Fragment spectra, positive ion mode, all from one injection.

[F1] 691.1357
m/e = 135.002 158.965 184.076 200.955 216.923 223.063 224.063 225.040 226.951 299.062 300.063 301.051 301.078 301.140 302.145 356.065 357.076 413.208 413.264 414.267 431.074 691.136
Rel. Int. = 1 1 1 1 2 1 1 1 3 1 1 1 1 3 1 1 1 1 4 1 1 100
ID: Likely inorganic or metal-containing ion. A better scan would help confirm this. (p = 0.77). Observed at 9.1 min.

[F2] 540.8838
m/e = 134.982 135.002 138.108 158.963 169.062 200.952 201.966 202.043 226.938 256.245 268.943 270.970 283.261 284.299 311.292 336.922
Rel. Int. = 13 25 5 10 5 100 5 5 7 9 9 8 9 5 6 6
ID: Likely inorganic or metal-containing ion. A better scan would help confirm this. (p = 0.73). Observed at 9.1 min.

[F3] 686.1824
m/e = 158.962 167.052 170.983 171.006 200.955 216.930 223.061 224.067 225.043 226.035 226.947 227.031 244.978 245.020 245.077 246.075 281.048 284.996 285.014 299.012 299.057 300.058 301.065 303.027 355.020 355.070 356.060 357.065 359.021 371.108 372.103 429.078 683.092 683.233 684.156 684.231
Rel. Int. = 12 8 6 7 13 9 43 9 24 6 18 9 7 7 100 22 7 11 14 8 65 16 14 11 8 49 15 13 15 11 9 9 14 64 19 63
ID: Likely siloxane background ion. A better scan would help confirm this. (p = 0.93). Observed at 9.2 min.

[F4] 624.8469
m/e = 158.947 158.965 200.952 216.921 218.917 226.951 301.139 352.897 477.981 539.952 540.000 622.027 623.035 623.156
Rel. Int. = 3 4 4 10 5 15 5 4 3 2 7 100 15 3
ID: Likely inorganic or metal-containing ion. A better scan would help confirm this. (p = 0.75). Observed at 9.2 min.

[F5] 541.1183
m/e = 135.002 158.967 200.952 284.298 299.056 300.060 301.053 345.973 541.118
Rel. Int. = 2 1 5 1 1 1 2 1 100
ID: Likely siloxane background ion. A better scan would help confirm this. (p = 0.93). Observed at 9.3 min.

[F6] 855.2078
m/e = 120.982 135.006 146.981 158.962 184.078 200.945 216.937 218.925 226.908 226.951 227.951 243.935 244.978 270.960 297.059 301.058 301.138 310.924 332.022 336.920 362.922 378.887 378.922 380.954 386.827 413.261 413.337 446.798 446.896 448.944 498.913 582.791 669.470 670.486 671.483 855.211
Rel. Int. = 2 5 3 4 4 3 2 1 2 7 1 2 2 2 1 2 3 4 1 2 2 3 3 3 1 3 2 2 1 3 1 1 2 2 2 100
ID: Tentative composition C42H40NaO18+. A better scan would help confirm this. Observed at 9.3 min.

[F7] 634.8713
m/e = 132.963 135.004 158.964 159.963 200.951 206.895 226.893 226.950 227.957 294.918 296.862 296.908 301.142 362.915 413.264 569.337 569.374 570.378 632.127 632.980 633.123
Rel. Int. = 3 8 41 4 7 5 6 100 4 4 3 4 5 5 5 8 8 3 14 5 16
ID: Likely inorganic or metal-containing ion. A better scan would help confirm this. (p = 0.78). Observed at 9.4 min.

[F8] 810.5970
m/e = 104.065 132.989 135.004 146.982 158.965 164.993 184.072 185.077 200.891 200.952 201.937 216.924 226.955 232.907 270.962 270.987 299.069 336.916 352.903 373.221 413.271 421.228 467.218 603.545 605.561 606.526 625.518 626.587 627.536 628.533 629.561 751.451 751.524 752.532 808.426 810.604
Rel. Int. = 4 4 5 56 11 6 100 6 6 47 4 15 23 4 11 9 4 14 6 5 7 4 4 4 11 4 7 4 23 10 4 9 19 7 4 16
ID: Likely the lipid PC 38:4 (C46H84NO8P, [M+H]+). Observed at 9.5 min.

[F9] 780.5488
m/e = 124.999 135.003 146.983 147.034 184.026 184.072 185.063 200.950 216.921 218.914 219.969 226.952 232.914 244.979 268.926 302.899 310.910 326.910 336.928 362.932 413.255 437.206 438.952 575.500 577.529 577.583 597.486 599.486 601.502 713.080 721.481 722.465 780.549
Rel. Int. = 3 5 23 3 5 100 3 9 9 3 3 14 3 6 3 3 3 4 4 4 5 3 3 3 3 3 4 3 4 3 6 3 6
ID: Ion C44H79NO8P+, likely [M+H]+ of C44H78NO8P; structure open. Likely class: Glycerophospholipids. (p = 0.83). Observed at 9.5 min.
Fragment ions: 146.983 C4H4O4P+; 184.072 C5H15NO4P+; 721.481 C41H70O8P+ (C3H9N lost); 780.549 C44H79NO8P+ precursor

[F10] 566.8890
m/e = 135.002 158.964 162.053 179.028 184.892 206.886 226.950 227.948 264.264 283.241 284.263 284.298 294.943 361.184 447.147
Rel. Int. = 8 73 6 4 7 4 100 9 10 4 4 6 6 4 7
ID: Probably not a sample metabolite as such: salt cluster ion, C8O8F12Na5+. (p = 0.53). Observed at 9.5 min.

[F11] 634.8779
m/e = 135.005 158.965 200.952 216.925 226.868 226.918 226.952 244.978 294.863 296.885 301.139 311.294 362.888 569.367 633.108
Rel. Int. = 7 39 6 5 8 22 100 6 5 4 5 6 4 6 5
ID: Likely inorganic or metal-containing ion. (p = 0.80). Observed at 9.5 min.

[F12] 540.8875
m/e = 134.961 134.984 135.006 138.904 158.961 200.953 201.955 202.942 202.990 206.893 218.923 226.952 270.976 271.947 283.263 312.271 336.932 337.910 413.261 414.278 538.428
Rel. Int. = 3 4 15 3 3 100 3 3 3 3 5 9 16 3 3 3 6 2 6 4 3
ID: Likely inorganic or metal-containing ion. (p = 0.80). Observed at 9.5 min.

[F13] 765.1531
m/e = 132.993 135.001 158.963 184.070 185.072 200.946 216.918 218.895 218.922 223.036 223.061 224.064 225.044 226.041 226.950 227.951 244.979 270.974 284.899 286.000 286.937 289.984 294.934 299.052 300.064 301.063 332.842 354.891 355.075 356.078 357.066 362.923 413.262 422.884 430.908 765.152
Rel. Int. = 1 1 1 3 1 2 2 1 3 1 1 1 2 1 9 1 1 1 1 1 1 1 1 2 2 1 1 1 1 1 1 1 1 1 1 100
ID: Likely siloxane background ion. A better scan would help confirm this. (p = 0.93). Observed at 9.6 min.

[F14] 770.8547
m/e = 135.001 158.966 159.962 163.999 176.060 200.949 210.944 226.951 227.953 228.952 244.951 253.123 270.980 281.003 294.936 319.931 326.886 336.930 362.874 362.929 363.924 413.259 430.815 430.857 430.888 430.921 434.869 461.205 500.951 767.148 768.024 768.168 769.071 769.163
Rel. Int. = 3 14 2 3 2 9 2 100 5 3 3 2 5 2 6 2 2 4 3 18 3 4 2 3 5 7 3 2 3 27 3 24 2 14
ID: Probably not a sample metabolite as such: salt cluster ion, C11H7O18F6Na10+. A better scan would help confirm this. (p = 0.88). Observed at 9.6 min.

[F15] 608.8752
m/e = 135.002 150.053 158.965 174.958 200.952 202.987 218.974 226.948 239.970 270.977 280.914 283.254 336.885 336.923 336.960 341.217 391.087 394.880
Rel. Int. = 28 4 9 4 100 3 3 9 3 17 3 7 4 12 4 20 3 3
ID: Likely inorganic or metal-containing ion. (p = 0.80). Observed at 9.7 min.

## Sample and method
Source given for the study: animalia
Acquired on: maXis
Preparation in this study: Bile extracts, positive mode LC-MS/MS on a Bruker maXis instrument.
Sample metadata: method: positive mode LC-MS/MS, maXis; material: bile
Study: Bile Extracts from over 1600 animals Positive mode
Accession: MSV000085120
